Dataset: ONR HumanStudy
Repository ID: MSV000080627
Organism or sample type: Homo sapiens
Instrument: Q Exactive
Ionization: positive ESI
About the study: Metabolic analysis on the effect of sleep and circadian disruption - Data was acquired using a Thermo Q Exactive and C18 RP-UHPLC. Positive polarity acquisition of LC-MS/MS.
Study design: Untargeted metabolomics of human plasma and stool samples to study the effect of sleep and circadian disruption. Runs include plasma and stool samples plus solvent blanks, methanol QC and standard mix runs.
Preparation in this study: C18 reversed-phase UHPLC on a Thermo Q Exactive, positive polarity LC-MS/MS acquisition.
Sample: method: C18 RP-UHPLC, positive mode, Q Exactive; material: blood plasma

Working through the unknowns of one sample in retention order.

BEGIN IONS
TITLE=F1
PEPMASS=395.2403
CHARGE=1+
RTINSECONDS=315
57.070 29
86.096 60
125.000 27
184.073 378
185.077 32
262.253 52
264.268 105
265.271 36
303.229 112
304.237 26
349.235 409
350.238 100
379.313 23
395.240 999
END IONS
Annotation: Mass differences fit CH2O2 to 349.235. Low-mass fragments fit 86.096 C5H12N+, 57.070 C4H9+.

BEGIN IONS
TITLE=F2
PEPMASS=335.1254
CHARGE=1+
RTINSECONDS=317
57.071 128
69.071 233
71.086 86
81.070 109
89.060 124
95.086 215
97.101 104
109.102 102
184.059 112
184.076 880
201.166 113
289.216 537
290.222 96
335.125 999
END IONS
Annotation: Low-mass fragments fit 95.086 C7H11+, 69.071 C5H9+, 57.071 C4H9+.

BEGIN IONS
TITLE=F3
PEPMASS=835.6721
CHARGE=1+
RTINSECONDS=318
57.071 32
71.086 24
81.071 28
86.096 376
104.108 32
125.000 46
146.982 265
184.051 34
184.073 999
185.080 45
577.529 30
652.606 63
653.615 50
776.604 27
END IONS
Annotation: Ion formula probably C47H93N2NaO6P+. A better scan would help confirm this. Estimated probability 0.72.

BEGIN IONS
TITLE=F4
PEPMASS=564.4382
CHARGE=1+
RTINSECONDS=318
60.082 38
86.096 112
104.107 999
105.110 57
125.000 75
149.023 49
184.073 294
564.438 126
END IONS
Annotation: Fragments: 184.073 C5H15NO4P+, 104.107 C5H14NO+. C30H63NO6P+; most likely C30H62NO6P as [M+H]+. No structure assigned. Estimated probability 0.94.

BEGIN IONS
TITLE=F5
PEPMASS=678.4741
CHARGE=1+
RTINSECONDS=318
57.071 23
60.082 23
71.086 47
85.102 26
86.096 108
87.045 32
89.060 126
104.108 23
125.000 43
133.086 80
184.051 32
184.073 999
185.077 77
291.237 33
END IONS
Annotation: Low-mass fragments fit 89.060 C4H9O2+, 86.096 C5H12N+.

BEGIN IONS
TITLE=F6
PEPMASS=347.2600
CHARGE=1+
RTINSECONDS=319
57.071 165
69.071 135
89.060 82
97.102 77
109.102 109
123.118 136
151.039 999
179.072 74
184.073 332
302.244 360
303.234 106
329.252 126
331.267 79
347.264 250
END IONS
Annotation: Low-mass fragments fit 109.102 C8H13+, 69.071 C5H9+, 57.071 C4H9+.

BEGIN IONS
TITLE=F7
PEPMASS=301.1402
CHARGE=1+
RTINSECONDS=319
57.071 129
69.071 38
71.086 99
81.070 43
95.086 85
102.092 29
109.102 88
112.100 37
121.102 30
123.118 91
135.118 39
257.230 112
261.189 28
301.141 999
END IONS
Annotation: C16H22NaO4+; most likely C16H22O4 as [M+Na]+. No structure assigned. A better scan would help confirm this. Estimated probability 0.75.

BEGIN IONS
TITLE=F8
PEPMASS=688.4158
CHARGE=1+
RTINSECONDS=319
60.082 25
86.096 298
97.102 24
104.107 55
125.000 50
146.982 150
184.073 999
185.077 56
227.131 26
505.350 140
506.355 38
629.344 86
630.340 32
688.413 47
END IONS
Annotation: Fragment formulas: 629.344 C30H55NaO10P+, 146.982 C2H5NaO4P+, 104.107 C5H14NO+, 86.096 C5H12N+. Ion formula probably C33H64NNaO10P+. Estimated probability 0.65.

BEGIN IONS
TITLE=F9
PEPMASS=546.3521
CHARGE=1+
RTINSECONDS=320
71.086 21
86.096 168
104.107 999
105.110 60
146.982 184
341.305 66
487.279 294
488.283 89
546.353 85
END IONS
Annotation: Mass differences fit C3H9N to 487.279. Main product ions: 487.279 C23H45NaO7P+, 104.107 C5H14NO+. C26H54NNaO7P+; most likely C26H54NO7P as [M+Na]+. No structure assigned. Estimated probability 0.99.

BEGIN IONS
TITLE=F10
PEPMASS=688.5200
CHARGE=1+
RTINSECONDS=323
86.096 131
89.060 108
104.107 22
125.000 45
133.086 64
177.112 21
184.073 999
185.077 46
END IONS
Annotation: Low-mass fragments fit 89.060 C4H9O2+, 86.096 C5H12N+.

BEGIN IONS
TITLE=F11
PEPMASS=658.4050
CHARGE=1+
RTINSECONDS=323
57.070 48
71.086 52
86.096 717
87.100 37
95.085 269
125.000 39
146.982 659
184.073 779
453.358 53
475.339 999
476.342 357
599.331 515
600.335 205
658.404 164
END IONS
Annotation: Mass differences fit C3H9N to 599.331. Low-mass fragments fit 95.085 C7H11+, 86.096 C5H12N+, 71.086 C5H11+.

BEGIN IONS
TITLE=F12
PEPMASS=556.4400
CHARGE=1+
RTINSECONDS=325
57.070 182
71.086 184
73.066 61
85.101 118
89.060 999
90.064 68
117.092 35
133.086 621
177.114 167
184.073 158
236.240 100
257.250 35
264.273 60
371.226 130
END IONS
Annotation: Main product ions: 133.086 C6H13O3+, 89.060 C4H9O2+, 71.086 C5H11+, 57.070 C4H9+. Likely Octaethylene glycol monododecyl ether, CCCCCCCCCCCCOCCOCCOCCOCCOCCOCCOCCOCCO or a close isomer (C28H58O9, [M+NH4]+). Estimated probability 0.73.
Chance of each structure for C28H58O9 [M+NH4]+: Octaethylene glycol monododecyl ether, CCCCCCCCCCCCOCCOCCOCCOCCOCCOCCOCCOCCO (0.73); not listed (0.27)

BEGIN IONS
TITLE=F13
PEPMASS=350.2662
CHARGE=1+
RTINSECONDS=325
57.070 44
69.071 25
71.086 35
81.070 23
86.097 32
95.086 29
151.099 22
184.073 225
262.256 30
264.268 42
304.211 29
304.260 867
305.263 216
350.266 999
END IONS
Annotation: Mass differences fit CH2O2 to 304.260. C19H37NNaO3+; most likely C19H37NO3 as [M+Na]+. No structure assigned. This ion alone may not settle the call. Estimated probability 0.75.

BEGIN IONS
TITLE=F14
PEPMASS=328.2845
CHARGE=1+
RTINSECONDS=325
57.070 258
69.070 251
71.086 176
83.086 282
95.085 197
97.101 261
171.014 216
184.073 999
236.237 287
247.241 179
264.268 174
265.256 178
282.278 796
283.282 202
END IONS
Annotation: Mass differences fit CH2O2 to 282.278, CH2O2 + H2O to 264.268. Low-mass fragments fit 97.101 C7H13+, 83.086 C6H11+, 57.070 C4H9+.

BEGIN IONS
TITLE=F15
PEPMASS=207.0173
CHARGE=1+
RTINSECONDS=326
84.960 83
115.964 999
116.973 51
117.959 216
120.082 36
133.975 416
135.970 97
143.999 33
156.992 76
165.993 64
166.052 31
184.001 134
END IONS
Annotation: Reads as inorganic or metal-containing ion. Estimated probability 0.80.
